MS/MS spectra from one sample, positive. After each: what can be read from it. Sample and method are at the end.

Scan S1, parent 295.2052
70.0007 ... 598; 95.0855 ... 1005 "C7H11+"; 107.0850 ... 995 "C8H11+ (C13H16O lost)"; 210.8916 ... 775;
221.1329 ... 707 "C17H17+ (C4H10O lost)"; 225.1653 ... 986; 235.1287 ... 881; 237.1643 ... 1324 "C18H21+ (C3H6O lost)";
239.1437 ... 2397 "C17H19O+ (C4H8 lost)"; 267.1739 ... 900 "C19H23O+ (C2H4 lost)"; 277.1923 ... 1038; 295.2062 ... 10000 "C21H27O+ precursor"
C21H27O+; most likely C21H26O as [M+H]+. No structure assigned. Elutes at 3.6 min.
Structure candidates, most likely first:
dydrogesterone, CC(=O)C1CCC2C3C=CC4=CC(=O)CCC4(C)C3CCC12C as [M+H-H2O]+: 0.14
CC1CC=C2C3=C(CCC21C)C1(C)CCC(=O)C=C1C1CC31 as [M+H]+: 0.04
other: 0.82

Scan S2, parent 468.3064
57.0766 ... 406; 80.9465 ... 487; 105.9475 ... 464; 110.0712 ... 5898 "C5H8N3+";
156.0766 ... 10000 "C6H10N3O2+"; 468.3094 ... 3135 "C24H42N3O6+ precursor"
Ion formula probably C24H42N3O6+. Class: Carboxylic acids and derivatives. Elutes at 3.6 min.

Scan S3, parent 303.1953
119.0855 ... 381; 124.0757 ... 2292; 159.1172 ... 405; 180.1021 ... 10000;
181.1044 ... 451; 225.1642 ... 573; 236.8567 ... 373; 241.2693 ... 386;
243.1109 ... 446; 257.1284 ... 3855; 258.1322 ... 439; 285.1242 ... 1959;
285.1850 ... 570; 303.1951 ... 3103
Ion formula probably C19H27O3+. This scan alone may not settle the call. Much of the strong signal is not assigned to this ion. Elutes at 3.6 min.

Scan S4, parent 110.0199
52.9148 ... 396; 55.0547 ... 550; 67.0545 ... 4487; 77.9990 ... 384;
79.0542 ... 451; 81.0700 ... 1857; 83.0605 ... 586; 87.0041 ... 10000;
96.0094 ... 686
Likely magnesium adduct ion: MgC2H4N3O+. This scan alone may not settle the call. Elutes at 3.6 min.

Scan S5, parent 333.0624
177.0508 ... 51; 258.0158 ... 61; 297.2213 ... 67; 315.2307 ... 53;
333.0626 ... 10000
Ion formula C12H14N4NaO4S+; adduct and structure open. This ion alone may not settle the call. Elutes at 3.6 min.

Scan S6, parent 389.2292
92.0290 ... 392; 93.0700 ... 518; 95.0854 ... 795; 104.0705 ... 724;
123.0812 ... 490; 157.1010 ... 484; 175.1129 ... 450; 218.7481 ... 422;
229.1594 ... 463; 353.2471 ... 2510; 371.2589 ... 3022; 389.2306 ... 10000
Ion formula C21H34NaO5+; adduct and structure open. This scan alone may not settle the call. Elutes at 3.6 min.

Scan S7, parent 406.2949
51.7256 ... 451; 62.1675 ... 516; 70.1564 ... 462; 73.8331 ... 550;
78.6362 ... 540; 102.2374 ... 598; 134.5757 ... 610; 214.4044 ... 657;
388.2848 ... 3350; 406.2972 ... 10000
Ion formula C24H40NO4+; adduct and structure open. This scan alone may not settle the call. Elutes at 3.7 min.

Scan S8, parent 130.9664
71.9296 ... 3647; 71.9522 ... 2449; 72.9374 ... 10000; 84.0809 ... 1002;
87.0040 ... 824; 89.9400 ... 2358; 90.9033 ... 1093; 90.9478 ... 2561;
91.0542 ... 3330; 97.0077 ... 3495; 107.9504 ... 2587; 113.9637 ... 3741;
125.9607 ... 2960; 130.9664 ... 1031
Likely iron adduct ion: FeC2H5NO2+. Elutes at 3.7 min.

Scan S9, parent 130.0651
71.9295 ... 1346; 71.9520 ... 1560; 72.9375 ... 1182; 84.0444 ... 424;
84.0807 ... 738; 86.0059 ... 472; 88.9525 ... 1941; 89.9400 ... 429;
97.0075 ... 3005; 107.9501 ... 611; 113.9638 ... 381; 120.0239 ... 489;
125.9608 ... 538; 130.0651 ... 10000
Ion formula C9H8N+; adduct and structure open. This ion alone may not settle the call. Elutes at 3.8 min.

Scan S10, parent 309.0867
52.9187 ... 224; 74.9272 ... 246; 86.9352 ... 255; 194.9916 ... 245;
195.0131 ... 295; 198.9484 ... 346; 206.0845 ... 484; 263.0809 ... 10000 "C16H11N2O2+ (CH2O2 lost)";
264.0836 ... 603; 281.0920 ... 4797 "C16H13N2O3+ (CO lost)"; 309.0867 ... 8872 "C17H13N2O4+ precursor"
Likely Flazin, O=C(O)c1cc2c([nH]c3ccccc32)c(-c2ccc(CO)o2)n1 (C17H12N2O4, [M+H]+). Elutes at 3.8 min.
Structure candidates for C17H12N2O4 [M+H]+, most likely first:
Flazin, O=C(O)c1cc2c([nH]c3ccccc32)c(-c2ccc(CO)o2)n1: 0.74
other: 0.26

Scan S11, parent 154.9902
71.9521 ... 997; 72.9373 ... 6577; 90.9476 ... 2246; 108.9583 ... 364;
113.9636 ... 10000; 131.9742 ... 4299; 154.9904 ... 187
Likely inorganic or metal-containing ion. Elutes at 3.8 min.

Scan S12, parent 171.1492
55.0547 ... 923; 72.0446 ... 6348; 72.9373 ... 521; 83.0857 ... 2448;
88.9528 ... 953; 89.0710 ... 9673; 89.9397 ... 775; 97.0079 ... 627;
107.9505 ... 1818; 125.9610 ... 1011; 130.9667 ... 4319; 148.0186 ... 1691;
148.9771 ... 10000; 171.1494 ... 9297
Ion formula probably C9H19N2O+. Elutes at 3.8 min.

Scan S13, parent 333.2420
107.0857 ... 667 "C8H11+"; 131.0853 ... 500 "C10H11+"; 135.1167 ... 792 "C10H15+ (C11H18O3 lost)"; 145.1014 ... 518 "C11H13+ (C10H20O3 lost)";
147.1169 ... 555 "C11H15+ (C10H18O3 lost)"; 159.1170 ... 608 "C12H15+ (C9H18O3 lost)"; 161.1326 ... 544 "C12H17+ (C9H16O3 lost)"; 173.1322 ... 551 "C13H17+ (C8H16O3 lost)";
187.1116 ... 469 "C13H15O+ (C8H18O2 lost)"; 267.2106 ... 693 "C20H27+ (CH6O3 lost)"; 285.2207 ... 1136 "C20H29O+ (CH4O2 lost)"; 297.2213 ... 960 "C21H29O+ (2 H2O lost)";
315.2317 ... 476 "C21H31O2+ (H2O lost)"; 333.2422 ... 10000 "C21H33O3+ precursor"
Tentatively Alfaxalone, CC(=O)C1CCC2C3CCC4CC(O)CCC4(C)C3C(=O)CC12C or a related isomer (C21H32O3, [M+H]+). Elutes at 3.8 min.
Structure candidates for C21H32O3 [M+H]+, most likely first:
Alfaxalone, CC(=O)C1CCC2C3CCC4CC(O)CCC4(C)C3C(=O)CC12C: 0.47
CC(=O)C1CCC2C3CCC4CC(O)CCC4(C)C3C3OC3C12C: 0.06
other: 0.47

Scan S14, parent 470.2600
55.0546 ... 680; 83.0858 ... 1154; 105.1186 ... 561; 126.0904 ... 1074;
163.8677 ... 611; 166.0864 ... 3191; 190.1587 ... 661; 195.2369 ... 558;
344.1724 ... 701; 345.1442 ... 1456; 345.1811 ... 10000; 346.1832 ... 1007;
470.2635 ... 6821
Small ions: 166.0864 C9H12NO2+, 83.0858 C6H11+, 55.0546 C4H7+. No confident formula. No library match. Elutes at 3.9 min.

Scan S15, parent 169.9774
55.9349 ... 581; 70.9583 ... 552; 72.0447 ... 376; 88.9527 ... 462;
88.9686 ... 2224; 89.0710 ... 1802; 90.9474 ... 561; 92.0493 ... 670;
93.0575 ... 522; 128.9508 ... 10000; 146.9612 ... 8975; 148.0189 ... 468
Likely inorganic or metal-containing ion. Elutes at 3.9 min.

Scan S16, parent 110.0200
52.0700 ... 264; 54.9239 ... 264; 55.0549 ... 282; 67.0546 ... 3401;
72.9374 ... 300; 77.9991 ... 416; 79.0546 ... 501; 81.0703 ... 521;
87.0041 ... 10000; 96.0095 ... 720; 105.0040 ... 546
Likely magnesium adduct ion: MgC2H4N3O+. This scan alone may not settle the call. Elutes at 4.0 min.

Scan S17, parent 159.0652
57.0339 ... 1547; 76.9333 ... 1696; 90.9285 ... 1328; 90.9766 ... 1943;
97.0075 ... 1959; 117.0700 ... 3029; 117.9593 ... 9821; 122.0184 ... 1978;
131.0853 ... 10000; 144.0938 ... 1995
Ion formula probably C7H11O4+. This scan alone may not settle the call. Elutes at 4.0 min.

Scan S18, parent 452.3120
75.0523 ... 406; 75.9287 ... 508; 110.0713 ... 6475 "C5H8N3+"; 140.0705 ... 736 "C7H10NO2+";
156.0769 ... 2844 "C6H10N3O2+"; 306.3351 ... 511; 406.3090 ... 1028; 452.3127 ... 10000 "C24H42N3O5+ precursor"
C24H42N3O5+; most likely C24H41N3O5 as [M+H]+. No structure assigned. Elutes at 4.0 min.
Structure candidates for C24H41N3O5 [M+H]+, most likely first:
O=C(O)CCCCCCCCCCCCCCCCC(=O)NC(Cc1cnc[nH]1)C(=O)O (in silico): 0.22
other: 0.78

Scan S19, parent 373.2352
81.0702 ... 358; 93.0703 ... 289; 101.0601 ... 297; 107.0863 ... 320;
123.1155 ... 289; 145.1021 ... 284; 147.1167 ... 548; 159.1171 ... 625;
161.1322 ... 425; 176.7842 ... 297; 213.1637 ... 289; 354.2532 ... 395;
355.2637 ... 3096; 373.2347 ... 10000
Ion formula probably C21H34NaO4+. This scan alone may not settle the call. Elutes at 4.1 min.

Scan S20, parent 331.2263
85.0650 ... 471 "C5H9O+"; 119.0856 ... 544 "C9H11+"; 123.0808 ... 563 "C8H11O+"; 133.1015 ... 424 "C10H13+ (C11H18O3 lost)";
147.1176 ... 432 "C11H15+ (C10H16O3 lost)"; 171.1171 ... 448 "C13H15+ (C8H16O3 lost)"; 173.1327 ... 422 "C13H17+ (C8H14O3 lost)"; 253.1954 ... 681 "C19H25+ (C2H6O3 lost)";
271.2070 ... 1758; 283.2053 ... 1088 "C20H27O+ (CH4O2 lost)"; 289.2160 ... 644 "C19H29O2+ (C2H2O lost)"; 295.2067 ... 1139 "C21H27O+ (2 H2O lost)";
313.2172 ... 1973 "C21H29O2+ (H2O lost)"; 331.2266 ... 10000 "C21H31O3+ precursor"
C21H31O3+; most likely C21H30O3 as [M+H]+. No structure assigned. Elutes at 4.1 min.
Structure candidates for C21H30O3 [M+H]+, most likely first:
19-Hydroxyprogesterone, CC(=O)C1CCC2C3CCC4=CC(=O)CCC4(CO)C3CCC12C: 0.08
11alpha,12alpha-Epoxy-5beta-pregnane-3,20-dione, CC(=O)C1CCC2C3CCC4CC(=O)CCC4(C)C3C3OC3C12C: 0.05
CC(=O)C1CCC2C3CC(CO)C4=CC(=O)CCC4C3CCC12C: 0.03
other: 0.84

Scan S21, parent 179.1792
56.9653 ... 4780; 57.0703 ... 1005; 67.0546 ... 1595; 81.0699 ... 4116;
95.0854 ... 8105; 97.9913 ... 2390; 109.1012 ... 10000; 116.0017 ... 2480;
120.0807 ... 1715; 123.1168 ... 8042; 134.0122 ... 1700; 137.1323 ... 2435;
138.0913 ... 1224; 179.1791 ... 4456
Neutral losses: C3H6 to 137.1323, C4H8 to 123.1168. Tentative formulas, best first: C13H23+ 0.81. Assuming C13H23+: main product ions: 137.1323 C10H17+, 123.1168 C9H15+, 109.1012 C8H13+, 95.0854 C7H11+, 81.0699 C6H9+, 67.0546 C5H7+, 57.0703 C4H9+. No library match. Elutes at 4.1 min.

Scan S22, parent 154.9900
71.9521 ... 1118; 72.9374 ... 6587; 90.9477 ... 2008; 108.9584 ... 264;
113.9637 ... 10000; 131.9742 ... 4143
Likely inorganic or metal-containing ion. Elutes at 4.1 min.

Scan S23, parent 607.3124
124.0758 ... 1074 "C7H10NO+"; 164.0712 ... 344; 180.1019 ... 10000 "C10H14NO2+"; 181.1067 ... 367;
287.1397 ... 335; 303.1695 ... 3398 "C17H23N2O3+"; 379.7931 ... 318; 395.1945 ... 322;
538.1130 ... 357; 572.5777 ... 322
C33H43N4O7+; most likely C33H42N4O7 as [M+H]+. No structure assigned. Elutes at 4.2 min.

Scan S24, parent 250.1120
69.0704 ... 1617 "C5H9+ (C6H7N5S lost)"; 134.0466 ... 341; 182.0495 ... 10000 "C6H8N5S+ (C5H8 lost)"; 194.0500 ... 1344 "C7H8N5S+ (C4H8 lost)";
250.1118 ... 4553 "C11H16N5S+ precursor"
Tentatively N-(3-methylbut-2-enyl)-2-methylsulfanyl-7H-purin-6-amine, CSc1nc(NCC=C(C)C)c2[nH]cnc2n1 (C11H15N5S, [M+H]+). Elutes at 4.2 min.
Structure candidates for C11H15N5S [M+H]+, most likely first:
N-(3-methylbut-2-enyl)-2-methylsulfanyl-7H-purin-6-amine, CSc1nc(NCC=C(C)C)c2[nH]cnc2n1: 0.62
other: 0.38

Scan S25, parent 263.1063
54.0454 ... 417; 74.0401 ... 445; 79.9161 ... 448; 91.0543 ... 638 "C7H7+ (C11H8O2 lost)";
160.0838 ... 446; 217.1016 ... 817 "C17H13+ (CH2O2 lost)"; 220.0894 ... 825; 235.1120 ... 2551 "C17H15O+ (CO lost)";
244.1415 ... 2045; 245.0959 ... 3975 "C18H13O+ (H2O lost)"; 248.0803 ... 577; 263.1067 ... 10000 "C18H15O2+ precursor"
C18H15O2+; most likely C18H14O2 as [M+H]+. No structure assigned. This scan alone may not settle the call. Elutes at 4.3 min.
Structure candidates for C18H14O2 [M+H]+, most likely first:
2,5-diphenylbenzene-1,4-diol, Oc1cc(-c2ccccc2)c(O)cc1-c1ccccc1: 0.18
1-(9-acetylanthracen-1-yl)ethanone, CC(=O)c1cccc2cc3ccccc3c(C(C)=O)c12: 0.05
4-[4-(4-hydroxyphenyl)phenyl]phenol, Oc1ccc(-c2ccc(-c3ccc(O)cc3)cc2)cc1: 0.03
1,2-dihydrochrysene-1,2-diol, OC1C=Cc2c(ccc3c2ccc2ccccc23)C1O: 0.03
other: 0.71

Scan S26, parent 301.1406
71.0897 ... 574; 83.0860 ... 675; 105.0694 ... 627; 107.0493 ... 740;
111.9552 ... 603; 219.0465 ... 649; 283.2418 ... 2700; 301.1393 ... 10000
Ion formula probably C16H22NaO4+. This scan alone may not settle the call. Elutes at 4.3 min.

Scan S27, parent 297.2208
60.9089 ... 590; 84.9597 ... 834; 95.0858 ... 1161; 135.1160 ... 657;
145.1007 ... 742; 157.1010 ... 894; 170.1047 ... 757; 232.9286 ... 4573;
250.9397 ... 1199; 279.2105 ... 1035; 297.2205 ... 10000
Ion formula C21H29O+; adduct and structure open. This scan alone may not settle the call. Elutes at 4.3 min.

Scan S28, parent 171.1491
72.0446 ... 6611 "C3H6NO+ (C6H13N lost)"; 72.9376 ... 815; 83.0860 ... 690 "C6H11+ (C3H8N2O lost)"; 88.9529 ... 860;
89.0710 ... 9336 "C3H9N2O+ (C6H10 lost)"; 89.9402 ... 910; 97.0078 ... 801; 107.9506 ... 776;
120.0242 ... 513; 125.9615 ... 1876; 130.9664 ... 3181; 148.0191 ... 737;
148.9772 ... 7573; 171.1494 ... 10000 "C9H19N2O+ precursor"
Tentatively 3-Cyclohexyl-1,1-dimethylurea, CN(C)C(=O)NC1CCCCC1 (C9H18N2O, [M+H]+). Elutes at 4.4 min.
Structure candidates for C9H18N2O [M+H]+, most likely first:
3-Cyclohexyl-1,1-dimethylurea, CN(C)C(=O)NC1CCCCC1: 0.60
other: 0.40

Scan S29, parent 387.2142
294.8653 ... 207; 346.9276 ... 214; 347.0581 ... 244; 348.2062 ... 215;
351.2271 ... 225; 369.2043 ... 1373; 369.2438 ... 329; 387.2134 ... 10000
Ion formula probably C21H32NaO5+. This scan alone may not settle the call. Elutes at 4.4 min.

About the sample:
Organism: Rattus
Mass spectrometer: Q Exactive
Preparation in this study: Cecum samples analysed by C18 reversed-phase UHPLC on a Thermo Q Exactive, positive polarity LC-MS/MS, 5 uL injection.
Material: cecum
Method: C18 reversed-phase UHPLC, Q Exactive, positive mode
Project: SEED - Rat Cecum
